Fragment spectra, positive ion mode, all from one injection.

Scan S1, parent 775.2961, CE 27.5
81.0342 107 C5H5O+
135.0442 80 C8H7O2+
145.0649 79 C10H9O+
151.0755 999 C9H11O2+
155.0342 65 C7H7O4+
172.0883 86
174.0677 102 C11H10O2+•
188.0833 136 C12H12O2+•
189.0912 598 C12H13O2+
201.0913 141 C13H13O2+
202.0989 67
203.1067 192 C13H15O2+
219.1016 155 C13H15O3+
227.1068 70 C15H15O2+
231.1018 276 C14H15O3+
249.1126 173 C14H17O4+
357.1333 72 C20H21O6+
385.1283 66 C21H21O7+
Best ion formula, uncertain: C42H47O14+.

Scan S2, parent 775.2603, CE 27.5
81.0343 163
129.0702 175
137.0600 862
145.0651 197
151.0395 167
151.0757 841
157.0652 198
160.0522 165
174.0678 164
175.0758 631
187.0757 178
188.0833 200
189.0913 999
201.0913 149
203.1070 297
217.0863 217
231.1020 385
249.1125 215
Low-mass fragments fit 129.0702 C10H9+. No formula scored well. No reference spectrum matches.

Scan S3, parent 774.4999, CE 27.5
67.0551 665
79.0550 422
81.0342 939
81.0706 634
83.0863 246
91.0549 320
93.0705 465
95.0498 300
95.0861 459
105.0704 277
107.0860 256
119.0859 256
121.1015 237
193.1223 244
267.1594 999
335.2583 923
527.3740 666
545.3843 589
Low-mass fragments fit 121.1015 C9H13+, 119.0859 C9H11+, 107.0860 C8H11+, 105.0704 C8H9+, 95.0861 C7H11+, 95.0498 C6H7O+, 93.0705 C7H9+, 91.0549 C7H7+, 83.0863 C6H11+, 81.0706 C6H9+, 81.0342 C5H5O+, 79.0550 C6H7+. Often a marker: 91.0549 (benzyl or tropylium); isomers are possible. No formula scored well. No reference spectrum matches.

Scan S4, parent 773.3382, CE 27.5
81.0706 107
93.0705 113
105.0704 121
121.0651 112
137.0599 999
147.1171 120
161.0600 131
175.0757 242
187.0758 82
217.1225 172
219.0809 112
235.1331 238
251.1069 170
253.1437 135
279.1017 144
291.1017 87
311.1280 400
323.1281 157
Low-mass fragments fit 147.1171 C11H15+, 121.0651 C8H9O+, 105.0704 C8H9+, 93.0705 C7H9+, 81.0706 C6H9+. No formula scored well. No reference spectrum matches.

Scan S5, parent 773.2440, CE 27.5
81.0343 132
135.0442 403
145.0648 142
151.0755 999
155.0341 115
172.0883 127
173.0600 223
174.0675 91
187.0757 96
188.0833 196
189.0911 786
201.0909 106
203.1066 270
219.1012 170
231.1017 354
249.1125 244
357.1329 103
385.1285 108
Low-mass fragments fit 155.0341 C7H7O4+, 145.0648 C10H9O+. No formula scored well. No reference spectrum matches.

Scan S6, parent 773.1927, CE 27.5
85.0291 41 C4H5O2+
127.0393 47 C6H7O3+
133.0650 47 C9H9O+
135.0444 133 C8H7O2+
149.0598 54 C9H9O2+
161.0600 197 C10H9O2+
287.0553 499 C15H11O6+
315.0501 999 C16H11O7+
316.0564 45
507.1293 52 C27H23O10+
525.1398 600 C27H25O11+
Ion C36H37O19+, likely [M+H]+ of C36H36O19; structure open.

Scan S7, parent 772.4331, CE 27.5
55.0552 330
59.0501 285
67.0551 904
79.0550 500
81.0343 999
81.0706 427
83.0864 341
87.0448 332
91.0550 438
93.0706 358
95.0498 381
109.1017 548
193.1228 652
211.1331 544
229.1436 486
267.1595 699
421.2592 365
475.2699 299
Low-mass fragments fit 109.1017 C8H13+, 95.0498 C6H7O+, 93.0706 C7H9+, 91.0550 C7H7+, 87.0448 C4H7O2+, 81.0706 C6H9+. Often a marker: 91.0550 (benzyl or tropylium); isomers are possible. No formula scored well. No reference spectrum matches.

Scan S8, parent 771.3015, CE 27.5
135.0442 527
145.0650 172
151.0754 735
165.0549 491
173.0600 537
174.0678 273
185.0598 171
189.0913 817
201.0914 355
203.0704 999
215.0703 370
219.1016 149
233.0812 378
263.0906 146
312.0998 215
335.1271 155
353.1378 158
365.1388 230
No formula scored well. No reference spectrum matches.

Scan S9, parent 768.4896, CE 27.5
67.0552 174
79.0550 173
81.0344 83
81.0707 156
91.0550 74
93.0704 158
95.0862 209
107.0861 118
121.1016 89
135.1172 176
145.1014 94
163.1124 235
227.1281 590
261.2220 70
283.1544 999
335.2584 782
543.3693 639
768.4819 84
Low-mass fragments fit 163.1124 C11H15O+, 145.1014 C11H13+, 135.1172 C10H15+, 121.1016 C9H13+, 107.0861 C8H11+, 95.0862 C7H11+, 93.0704 C7H9+, 91.0550 C7H7+. No formula scored well. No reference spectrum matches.

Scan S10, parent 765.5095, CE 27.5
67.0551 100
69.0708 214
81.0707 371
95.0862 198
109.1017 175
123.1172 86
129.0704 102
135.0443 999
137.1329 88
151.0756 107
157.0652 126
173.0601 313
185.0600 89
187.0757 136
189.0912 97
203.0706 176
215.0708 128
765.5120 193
Low-mass fragments fit 137.1329 C10H17+, 129.0704 C10H9+, 123.1172 C9H15+, 109.1017 C8H13+, 95.0862 C7H11+. No formula scored well. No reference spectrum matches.

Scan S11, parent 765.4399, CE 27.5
61.0294 51 C2H5O2+
67.0552 49 C5H7+
69.0344 31 C4H5O+
73.0292 37 C3H5O2+
79.0551 41 C6H7+
81.0343 27 C5H5O+
81.0706 48 C6H9+
91.0396 37 C3H7O3+
91.0549 24 C7H7+
93.0706 41 C7H9+
95.0862 32 C7H11+
97.0291 46 C5H5O2+
121.1018 23 C9H13+
243.0846 28 C9H16NaO6+
443.1898 54 C19H32NaO10+
487.2160 42 C21H36NaO11+
519.2938 88 C27H44NaO8+
765.4401 999 C39H66NaO13+ (precursor)
Ion C39H66NaO13+, likely [M+Na]+ of C39H66O13; structure open.

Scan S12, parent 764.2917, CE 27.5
137.0599 387 C8H9O2+
145.0650 187 C10H9O+
151.0757 212 C9H11O2+
159.0809 129 C11H11O+
172.0887 161 C12H12O+•
173.0598 103 C11H9O2+
175.0755 132 C11H11O2+
187.0756 114 C12H11O2+
188.0833 238 C12H12O2+•
189.0912 999 C12H13O2+
201.0912 162 C13H13O2+
202.0991 116 C13H14O2+•
203.1069 372 C13H15O2+
219.1017 127 C13H15O3+
231.1017 385 C14H15O3+
249.1125 571 C14H17O4+
633.2104 116
711.2432 109 C40H39O12+ (loss of 2 H2O + NH3)
Best ion formula, uncertain: C40H46NO14+.

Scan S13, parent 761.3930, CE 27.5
61.0293 31 C2H5O2+
73.0293 31 C3H5O2+
79.0549 32 C6H7+
81.0342 64 C5H5O+
81.0706 27 C6H9+
85.0292 38 C4H5O2+
91.0548 36 C7H7+
93.0706 26 C7H9+
97.0290 37 C5H5O2+
137.0598 70 C8H9O2+
151.0755 128 C9H11O2+
175.0755 51 C11H11O2+
187.0756 68 C12H11O2+
189.0912 58 C12H13O2+
283.1519 74 C13H24NaO5+
341.1383 35 C20H21O5+
501.2310 318 C22H38NaO11+
761.3931 999 C35H62NaO16+ (precursor)
Ion C35H62NaO16+, likely [M+Na]+ of C35H62O16; structure open.

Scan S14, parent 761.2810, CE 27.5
81.0343 110 C5H5O+
137.0599 126 C8H9O2+
145.0650 91 C10H9O+
151.0756 999 C9H11O2+
172.0884 84
174.0678 67
187.0756 69 C12H11O2+
188.0834 123 C12H12O2+•
189.0912 538 C12H13O2+
201.0913 87 C13H13O2+
202.0989 74
203.1068 171 C13H15O2+
219.1018 158 C13H15O3+
227.1068 83 C15H15O2+
231.1018 274 C14H15O3+
249.1127 148 C14H17O4+
357.1334 96 C20H21O6+
385.1285 74 C21H21O7+
Tentatively Zanthpodocarpin B, COc1cc(C2OCC3C(c4ccc(OC56OCOC5=CC(=O)C(C5OCC7C(c8ccc(OC)c(OC)c8)OCC75)C6O)c(OC)c4)OCC23)ccc1O or a related isomer (C41H44O14, [M+H]+). Class: Furanoid lignans.
Structure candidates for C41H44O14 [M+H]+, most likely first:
  Zanthpodocarpin B, COc1cc(C2OCC3C(c4ccc(OC56OCOC5=CC(=O)C(C5OCC7C(c8ccc(OC)c(OC)c8)OCC75)C6O)c(OC)c4)OCC23)ccc1O, p=0.11
  something else, p=0.89

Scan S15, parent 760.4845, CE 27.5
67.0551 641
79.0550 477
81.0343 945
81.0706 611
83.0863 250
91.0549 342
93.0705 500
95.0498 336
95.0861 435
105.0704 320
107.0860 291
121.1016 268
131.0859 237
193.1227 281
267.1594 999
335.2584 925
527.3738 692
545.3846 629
Low-mass fragments fit 131.0859 C10H11+, 121.1016 C9H13+, 107.0860 C8H11+, 105.0704 C8H9+, 95.0861 C7H11+, 95.0498 C6H7O+, 93.0705 C7H9+, 91.0549 C7H7+, 83.0863 C6H11+, 81.0706 C6H9+, 81.0343 C5H5O+, 79.0550 C6H7+. Often a marker: 91.0549 (benzyl or tropylium); isomers are possible. No formula scored well. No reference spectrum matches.

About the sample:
Study organism: Zanthoxylum armatum
Mass spectrometer: Q Exactive
Data set: Reference metabolome of Zanthoxylum armatum, several tissues, redundant spectra removed
